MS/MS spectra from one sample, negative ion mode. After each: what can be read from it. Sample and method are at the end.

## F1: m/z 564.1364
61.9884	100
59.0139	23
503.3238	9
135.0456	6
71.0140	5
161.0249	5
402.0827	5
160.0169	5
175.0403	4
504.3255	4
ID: Ranked ion formulas (unconfirmed): C25H26NO14- 0.88. Under C25H26NO14-: assigned ions: 402.0827 C19H16NO9-, 175.0403 C10H7O3-, 161.0249 C9H5O3-, 135.0456 C8H7O2-, 71.0140 C3H3O2-, 59.0139 C2H3O2-. Energy setting: 27.5.

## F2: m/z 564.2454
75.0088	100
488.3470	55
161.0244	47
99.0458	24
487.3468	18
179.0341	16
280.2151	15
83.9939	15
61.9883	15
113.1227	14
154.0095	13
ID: Low-mass fragments fit 99.0458 C5H7O2-, 75.0088 C2H3O3-. Energy setting: 27.5.

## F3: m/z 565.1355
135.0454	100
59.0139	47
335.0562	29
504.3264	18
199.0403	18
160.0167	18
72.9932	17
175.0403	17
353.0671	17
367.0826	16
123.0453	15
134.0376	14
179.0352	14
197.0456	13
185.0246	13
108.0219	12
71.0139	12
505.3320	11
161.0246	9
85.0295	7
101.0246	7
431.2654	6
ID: Ion formula probably C29H25O12-. Energy setting: 27.5.
Peak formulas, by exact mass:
- 367.0826: C20H15O7-
- 353.0671: C19H13O7-
- 335.0562: C19H11O6-
- 199.0403: C12H7O3-
- 197.0456: C9H9O5-
- 179.0352: C9H7O4-
- 175.0403: C10H7O3-
- 161.0246: C9H5O3-
- 135.0454: C8H7O2-
- 134.0376: C8H6O2-•
- 123.0453: C7H7O2-
- 108.0219: C6H4O2-•
- 101.0246: C4H5O3-
- 85.0295: C4H5O2-
- 72.9932: C2HO3-
- 71.0139: C3H3O2-
- 59.0139: C2H3O2-

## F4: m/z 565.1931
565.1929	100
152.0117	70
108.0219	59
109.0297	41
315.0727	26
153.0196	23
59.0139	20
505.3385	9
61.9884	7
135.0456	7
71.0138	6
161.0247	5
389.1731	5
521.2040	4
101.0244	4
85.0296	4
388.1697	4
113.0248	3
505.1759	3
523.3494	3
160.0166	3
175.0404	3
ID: Ion formula probably C27H33O13-. Energy setting: 27.5.
Peak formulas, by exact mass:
- 565.1929: C27H33O13- precursor
- 521.2040: C26H33O11- (CO2 lost)
- 315.0727: C13H15O9-
- 175.0404: C10H7O3-
- 161.0247: C9H5O3-
- 153.0196: C7H5O4-
- 152.0117: C7H4O4-•
- 135.0456: C8H7O2-
- 113.0248: C5H5O3-
- 109.0297: C6H5O2-
- 108.0219: C6H4O2-•
- 101.0244: C4H5O3-
- 85.0296: C4H5O2-
- 71.0138: C3H3O2-
- 59.0139: C2H3O2-

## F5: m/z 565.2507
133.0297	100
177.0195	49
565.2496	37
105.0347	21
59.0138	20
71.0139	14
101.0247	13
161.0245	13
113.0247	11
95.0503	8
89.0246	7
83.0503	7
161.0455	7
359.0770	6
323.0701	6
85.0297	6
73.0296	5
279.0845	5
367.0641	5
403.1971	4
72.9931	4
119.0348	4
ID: Ion formula probably C25H41O14-. Energy setting: 27.5.
Peak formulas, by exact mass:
- 565.2496: C25H41O14- precursor
- 403.1971: C19H31O9-
- 177.0195: C9H5O4-
- 161.0455: C6H9O5-
- 161.0245: C9H5O3-
- 133.0297: C8H5O2-
- 119.0348: C4H7O4-
- 113.0247: C5H5O3-
- 105.0347: C7H5O-
- 101.0247: C4H5O3-
- 95.0503: C6H7O-
- 89.0246: C3H5O3-
- 85.0297: C4H5O2-
- 83.0503: C5H7O-
- 73.0296: C3H5O2-
- 72.9931: C2HO3-
- 71.0139: C3H3O2-
- 59.0138: C2H3O2-

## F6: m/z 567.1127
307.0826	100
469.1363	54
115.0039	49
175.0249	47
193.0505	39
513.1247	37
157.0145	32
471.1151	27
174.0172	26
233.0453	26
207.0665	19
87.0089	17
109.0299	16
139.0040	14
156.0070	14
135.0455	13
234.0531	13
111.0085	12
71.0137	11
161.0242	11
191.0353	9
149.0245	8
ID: Neutral losses: H3PO4 to 469.1363. Low-mass fragments fit 157.0145 C6H5O5-, 115.0039 C4H3O4-, 111.0085 C5H3O3-, 109.0299 C6H5O2-, 87.0089 C3H3O3-, 71.0137 C3H3O2-. Energy setting: 27.5.

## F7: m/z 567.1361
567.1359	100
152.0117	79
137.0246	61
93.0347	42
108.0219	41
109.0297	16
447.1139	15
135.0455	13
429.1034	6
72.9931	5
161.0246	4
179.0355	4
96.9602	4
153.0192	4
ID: Tentatively O=C(OCC1(O)COC(OC2C(Oc3ccc(O)c(C(=O)O)c3)OC(CO)C(O)C2O)C1O)c1ccc(O)cc1 or a related isomer (C25H28O15, [M-H]-). Energy setting: 27.5.
Structure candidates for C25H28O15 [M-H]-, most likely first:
- O=C(OCC1(O)COC(OC2C(Oc3ccc(O)c(C(=O)O)c3)OC(CO)C(O)C2O)C1O)c1ccc(O)cc1 (52%)
- none of these (48%)
Peak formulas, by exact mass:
- 567.1359: C25H27O15- precursor
- 447.1139: C18H23O13-
- 429.1034: C18H21O12-
- 179.0355: C9H7O4-
- 161.0246: C9H5O3-
- 153.0192: C7H5O4-
- 152.0117: C7H4O4-•
- 137.0246: C7H5O3-
- 135.0455: C8H7O2-
- 109.0297: C6H5O2-
- 108.0219: C6H4O2-•
- 93.0347: C6H5O-
- 72.9931: C2HO3-

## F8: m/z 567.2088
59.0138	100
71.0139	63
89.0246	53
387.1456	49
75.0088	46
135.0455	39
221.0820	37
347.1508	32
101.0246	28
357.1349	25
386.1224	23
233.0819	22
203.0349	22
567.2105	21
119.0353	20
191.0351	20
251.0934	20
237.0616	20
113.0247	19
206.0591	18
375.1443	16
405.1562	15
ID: Ion formula probably C27H35O13-. Energy setting: 27.5.
Peak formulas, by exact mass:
- 567.2105: C27H35O13- precursor
- 405.1562: C21H25O8-
- 387.1456: C21H23O7-
- 386.1224: C17H22O10-•
- 375.1443: C20H23O7-
- 357.1349: C20H21O6-
- 347.1508: C19H23O6-
- 251.0934: C13H15O5-
- 237.0616: C8H13O8-
- 233.0819: C13H13O4-
- 221.0820: C12H13O4-
- 206.0591: C11H10O4-•
- 203.0349: C11H7O4-
- 191.0351: C10H7O4-
- 135.0455: C8H7O2-
- 119.0353: C4H7O4-
- 113.0247: C5H5O3-
- 101.0246: C4H5O3-
- 89.0246: C3H5O3-
- 75.0088: C2H3O3-
- 71.0139: C3H3O2-
- 59.0138: C2H3O2-
